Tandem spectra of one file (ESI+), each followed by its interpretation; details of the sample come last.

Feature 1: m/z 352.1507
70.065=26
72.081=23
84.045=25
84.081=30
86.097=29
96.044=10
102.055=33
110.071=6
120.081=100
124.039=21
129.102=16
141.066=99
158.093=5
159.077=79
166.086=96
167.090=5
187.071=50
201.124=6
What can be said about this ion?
[M+H]+ of C16H21N3O6; a weak lead is Gly-Glu-Phe, NCC(=O)NC(CCC(=O)O)C(=O)NC(Cc1ccccc1)C(=O)O or something close to it. Class: Carboxylic acids and derivatives. Confidence 0.67. RT 1.2 min.
Ranked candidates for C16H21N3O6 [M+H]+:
- Gly-Glu-Phe, NCC(=O)NC(CCC(=O)O)C(=O)NC(Cc1ccccc1)C(=O)O: 0.67
- Glu-Gly-Phe, NC(CCC(=O)O)C(=O)NCC(=O)NC(Cc1ccccc1)C(=O)O: 0.04
- something else: 0.29

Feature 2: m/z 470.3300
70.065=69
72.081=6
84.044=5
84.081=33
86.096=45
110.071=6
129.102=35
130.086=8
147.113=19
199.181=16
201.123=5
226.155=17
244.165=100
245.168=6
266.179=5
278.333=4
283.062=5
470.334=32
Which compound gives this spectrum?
Low-mass fragments fit 147.113 C6H15N2O2+, 130.086 C6H12NO2+, 129.102 C6H13N2O+, 110.071 C5H8N3+, 86.096 C5H12N+, 84.081 C5H10N+, 72.081 C4H10N+, 70.065 C4H8N+. Commonly read as 86.096 (leucine or isoleucine immonium), 84.081 (lysine or pipecolate immonium), 70.065 (proline immonium), though other structures fit. No confident formula. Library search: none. RT 1.3 min.

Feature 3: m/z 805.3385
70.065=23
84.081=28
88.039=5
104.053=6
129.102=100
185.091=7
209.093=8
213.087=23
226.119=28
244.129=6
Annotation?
Ion formula probably C32H53N8O14S+. Confidence 0.73. RT 1.3 min.

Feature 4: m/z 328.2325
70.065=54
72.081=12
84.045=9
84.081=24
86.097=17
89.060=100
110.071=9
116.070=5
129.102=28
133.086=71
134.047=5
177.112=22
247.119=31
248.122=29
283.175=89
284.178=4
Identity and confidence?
Precursor loses C2H7N to 283.175. Ion formula probably C14H34NO7+. Class: Organooxygen compounds. This scan alone may not settle the call. Confidence 0.87. RT 1.3 min.

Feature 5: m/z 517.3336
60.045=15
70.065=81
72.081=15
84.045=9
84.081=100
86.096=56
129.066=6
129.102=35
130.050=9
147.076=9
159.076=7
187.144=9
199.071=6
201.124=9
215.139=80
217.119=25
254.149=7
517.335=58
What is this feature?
Fragment formulas: 84.081 C5H10N+, 70.065 C4H8N+. C23H45N6O7+; most likely C23H44N6O7 as [M+H]+. No structure assigned. Confidence 0.70. RT 1.3 min.

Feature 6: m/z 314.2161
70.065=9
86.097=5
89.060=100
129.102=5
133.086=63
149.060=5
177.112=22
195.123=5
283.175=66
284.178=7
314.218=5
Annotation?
Precursor loses CH5N to 283.175. C13H32NO7+; most likely C13H28O7 as [M+NH4]+. No structure assigned. Confidence 0.83. RT 1.4 min.
Ranked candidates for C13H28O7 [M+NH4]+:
- hexaethylene glycol monomethyl ether, COCCOCCOCCOCCOCCOCCO: 0.46
- something else: 0.54

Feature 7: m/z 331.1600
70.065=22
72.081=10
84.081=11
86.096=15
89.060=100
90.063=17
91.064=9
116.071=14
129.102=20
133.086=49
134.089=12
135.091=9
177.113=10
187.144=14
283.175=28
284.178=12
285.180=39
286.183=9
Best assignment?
Low-mass fragments fit 133.086 C6H13O3+, 129.102 C6H13N2O+, 116.071 C5H10NO2+, 89.060 C4H9O2+, 86.096 C5H12N+, 84.081 C5H10N+, 72.081 C4H10N+, 70.065 C4H8N+. Commonly read as 133.086 (polyethylene glycol unit), 89.060 (polyethylene glycol unit), 86.096 (leucine or isoleucine immonium), though other structures fit. No confident formula. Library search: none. RT 1.4 min.

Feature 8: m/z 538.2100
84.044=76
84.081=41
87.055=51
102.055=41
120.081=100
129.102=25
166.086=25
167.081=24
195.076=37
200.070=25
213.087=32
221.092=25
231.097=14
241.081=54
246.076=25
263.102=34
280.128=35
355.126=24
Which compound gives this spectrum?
Low-mass fragments fit 167.081 C8H11N2O2+, 129.102 C6H13N2O+, 120.081 C8H10N+, 102.055 C4H8NO2+, 87.055 C3H7N2O+, 84.081 C5H10N+, 84.044 C4H6NO+. Commonly read as 120.081 (phenylalanine immonium), 84.081 (lysine or pipecolate immonium), 84.044 (glutamate or glutamine fragment), though other structures fit. No confident formula. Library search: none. RT 1.4 min.

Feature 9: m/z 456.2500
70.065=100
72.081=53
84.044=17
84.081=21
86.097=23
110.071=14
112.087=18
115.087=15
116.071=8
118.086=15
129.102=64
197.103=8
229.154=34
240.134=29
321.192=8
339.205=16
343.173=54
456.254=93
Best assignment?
Low-mass fragments fit 129.102 C6H13N2O+, 118.086 C5H12NO2+, 112.087 C5H10N3+, 86.097 C5H12N+, 84.081 C5H10N+, 84.044 C4H6NO+, 72.081 C4H10N+, 70.065 C4H8N+. Commonly read as 86.097 (leucine or isoleucine immonium), 84.081 (lysine or pipecolate immonium), 84.044 (glutamate or glutamine fragment), though other structures fit. No confident formula. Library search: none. RT 1.4 min.

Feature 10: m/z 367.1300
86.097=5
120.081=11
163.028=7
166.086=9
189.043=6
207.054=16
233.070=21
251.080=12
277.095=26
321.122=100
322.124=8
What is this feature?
Low-mass fragments fit 166.086 C9H12NO2+, 120.081 C8H10N+, 86.097 C5H12N+. No confident formula. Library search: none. RT 1.4 min.

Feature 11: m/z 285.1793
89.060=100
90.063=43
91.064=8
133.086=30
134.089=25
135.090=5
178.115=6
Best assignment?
Low-mass fragments fit 133.086 C6H13O3+, 89.060 C4H9O2+. Commonly read as 133.086 (polyethylene glycol unit), 89.060 (polyethylene glycol unit), though other structures fit. No confident formula. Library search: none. RT 1.4 min.

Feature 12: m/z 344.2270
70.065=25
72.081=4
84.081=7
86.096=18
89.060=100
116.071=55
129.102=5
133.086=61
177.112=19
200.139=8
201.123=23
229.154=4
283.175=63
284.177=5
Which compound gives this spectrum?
Ion formula probably C14H34NO8+. Confidence 0.82. RT 1.5 min.

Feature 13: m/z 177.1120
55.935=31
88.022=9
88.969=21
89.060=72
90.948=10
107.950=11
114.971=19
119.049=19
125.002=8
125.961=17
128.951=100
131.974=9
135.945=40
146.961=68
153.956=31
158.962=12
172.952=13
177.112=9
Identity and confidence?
Ion formula probably C8H17O4+. Possibly formed in the source. Much of the strong signal is not assigned to this ion. RT 1.6 min.

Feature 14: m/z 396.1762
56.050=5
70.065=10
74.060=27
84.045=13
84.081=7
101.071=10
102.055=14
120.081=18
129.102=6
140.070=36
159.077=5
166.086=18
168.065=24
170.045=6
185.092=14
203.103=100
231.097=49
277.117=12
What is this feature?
Assigned ions: 231.097 C9H15N2O5+, 203.103 C8H15N2O4+. [M+H]+ of C18H25N3O7; a weak lead is Thr-Glu-Phe, CC(O)C(N)C(=O)NC(CCC(=O)O)C(=O)NC(Cc1ccccc1)C(=O)O or something close to it. Class: Carboxylic acids and derivatives. Confidence 0.67. RT 1.6 min.
Ranked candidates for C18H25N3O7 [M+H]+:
- Thr-Glu-Phe, CC(O)C(N)C(=O)NC(CCC(=O)O)C(=O)NC(Cc1ccccc1)C(=O)O: 0.67
- Glu-Thr-Phe, CC(O)C(NC(=O)C(N)CCC(=O)O)C(=O)NC(Cc1ccccc1)C(=O)O: 0.07
- something else: 0.26

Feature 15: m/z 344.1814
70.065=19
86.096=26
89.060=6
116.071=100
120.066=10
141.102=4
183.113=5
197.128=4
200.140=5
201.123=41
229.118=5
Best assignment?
Main product ions: 201.123 C9H17N2O3+, 120.066 C4H10NO3+, 116.071 C5H10NO2+, 89.060 C4H9O2+, 86.096 C5H12N+, 70.065 C4H8N+. [M+H]+ of C15H25N3O6; a weak lead is Asp-Ile-Pro, CCC(C)C(NC(=O)C(N)CC(=O)O)C(=O)N1CCCC1C(=O)O or something close to it. Class: Carboxylic acids and derivatives. Confidence 0.57. RT 1.6 min.
Ranked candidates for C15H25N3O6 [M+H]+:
- Asp-Ile-Pro, CCC(C)C(NC(=O)C(N)CC(=O)O)C(=O)N1CCCC1C(=O)O: 0.57
- Asp-Leu-Pro, CC(C)CC(NC(=O)C(N)CC(=O)O)C(=O)N1CCCC1C(=O)O: 0.05
- something else: 0.38

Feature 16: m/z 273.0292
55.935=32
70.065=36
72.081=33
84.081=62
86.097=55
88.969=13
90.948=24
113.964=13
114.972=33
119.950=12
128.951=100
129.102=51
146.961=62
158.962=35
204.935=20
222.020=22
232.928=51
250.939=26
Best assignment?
Low-mass fragments fit 72.081 C4H10N+, 70.065 C4H8N+. Commonly read as 70.065 (proline immonium), though other structures fit. No confident formula. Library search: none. RT 1.7 min.

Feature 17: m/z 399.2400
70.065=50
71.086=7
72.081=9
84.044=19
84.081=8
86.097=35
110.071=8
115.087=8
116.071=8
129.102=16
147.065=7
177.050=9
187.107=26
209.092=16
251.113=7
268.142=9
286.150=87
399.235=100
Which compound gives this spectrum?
Low-mass fragments fit 129.102 C6H13N2O+, 116.071 C5H10NO2+, 110.071 C5H8N3+, 86.097 C5H12N+, 84.081 C5H10N+, 84.044 C4H6NO+, 72.081 C4H10N+, 70.065 C4H8N+. Commonly read as 86.097 (leucine or isoleucine immonium), 84.044 (glutamate or glutamine fragment), 70.065 (proline immonium), though other structures fit. No confident formula. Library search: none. RT 1.7 min.

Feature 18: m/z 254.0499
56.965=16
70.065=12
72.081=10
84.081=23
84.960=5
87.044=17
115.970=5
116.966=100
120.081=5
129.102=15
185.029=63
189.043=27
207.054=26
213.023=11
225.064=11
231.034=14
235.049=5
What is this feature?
Low-mass fragments fit 120.081 C8H10N+, 87.044 C4H7O2+, 84.081 C5H10N+, 70.065 C4H8N+. Commonly read as 84.081 (lysine or pipecolate immonium), though other structures fit. No confident formula. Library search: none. RT 1.7 min.

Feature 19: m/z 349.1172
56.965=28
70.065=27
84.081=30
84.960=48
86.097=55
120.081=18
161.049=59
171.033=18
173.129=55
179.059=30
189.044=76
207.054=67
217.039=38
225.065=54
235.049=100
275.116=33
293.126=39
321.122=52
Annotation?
Reads as calcium adduct ion (CaC13H25O8+). Confidence 0.61. RT 1.7 min.

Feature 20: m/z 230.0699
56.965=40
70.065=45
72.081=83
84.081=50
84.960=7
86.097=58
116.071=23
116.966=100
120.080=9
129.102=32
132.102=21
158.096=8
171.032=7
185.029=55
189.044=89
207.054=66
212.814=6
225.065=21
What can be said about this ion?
Low-mass fragments fit 132.102 C6H14NO2+, 129.102 C6H13N2O+, 120.080 C8H10N+, 116.071 C5H10NO2+, 86.097 C5H12N+, 84.081 C5H10N+, 72.081 C4H10N+, 70.065 C4H8N+. Commonly read as 86.097 (leucine or isoleucine immonium), 84.081 (lysine or pipecolate immonium), 70.065 (proline immonium), though other structures fit. No confident formula. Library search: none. RT 1.8 min.

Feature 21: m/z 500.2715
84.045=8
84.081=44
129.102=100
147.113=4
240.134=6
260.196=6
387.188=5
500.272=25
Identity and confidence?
Ion formula probably C22H38N5O8+. Confidence 0.79. RT 1.8 min.

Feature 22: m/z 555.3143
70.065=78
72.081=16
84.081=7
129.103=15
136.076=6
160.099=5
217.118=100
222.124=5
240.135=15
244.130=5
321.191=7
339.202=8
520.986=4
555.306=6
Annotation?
C25H43N6O8+; most likely C25H42N6O8 as [M+H]+. No structure assigned. Class: Polypeptides. This scan alone may not settle the call. Confidence 0.80. RT 1.8 min.

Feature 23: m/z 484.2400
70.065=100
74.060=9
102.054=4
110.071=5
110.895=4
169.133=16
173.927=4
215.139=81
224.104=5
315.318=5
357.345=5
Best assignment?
Ion formula probably C21H34N5O8+. Another ion of the same compound would help confirm this. Confidence 0.84. RT 1.8 min.

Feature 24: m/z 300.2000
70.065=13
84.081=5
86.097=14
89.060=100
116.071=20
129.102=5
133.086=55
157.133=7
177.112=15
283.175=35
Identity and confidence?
Precursor loses NH3 to 283.175. Likely Hexaethylene glycol, OCCOCCOCCOCCOCCOCCO (C12H26O7, [M+NH4]+). Confidence 0.83. RT 1.8 min.
Ranked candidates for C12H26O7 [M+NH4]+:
- Hexaethylene glycol, OCCOCCOCCOCCOCCOCCO: 0.83
- something else: 0.17

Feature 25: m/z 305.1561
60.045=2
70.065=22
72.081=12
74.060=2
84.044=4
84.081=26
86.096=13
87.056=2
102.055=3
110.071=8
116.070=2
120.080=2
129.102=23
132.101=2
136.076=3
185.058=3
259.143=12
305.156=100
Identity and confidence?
Low-mass fragments fit 110.071 C5H8N3+, 102.055 C4H8NO2+, 86.096 C5H12N+, 84.081 C5H10N+, 84.044 C4H6NO+, 72.081 C4H10N+, 70.065 C4H8N+, 60.045 C2H6NO+. Commonly read as 110.071 (histidine immonium), 86.096 (leucine or isoleucine immonium), 84.081 (lysine or pipecolate immonium), though other structures fit. Tentative formulas, best first: C10H21N6O5+, score 0.28. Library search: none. RT 1.9 min.

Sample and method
Organism or sample type: Homo sapiens
Acquired on: Q Exactive
Preparation in this study: Stool (about 30 mg) extracted; C18 reversed-phase LC-MS/MS, positive mode, Q Exactive; 5 µL injection.
Clinical group: inflammatory bowel disease
Method: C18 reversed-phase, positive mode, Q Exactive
Material: feces
Data set: SEED - Hyperbaric
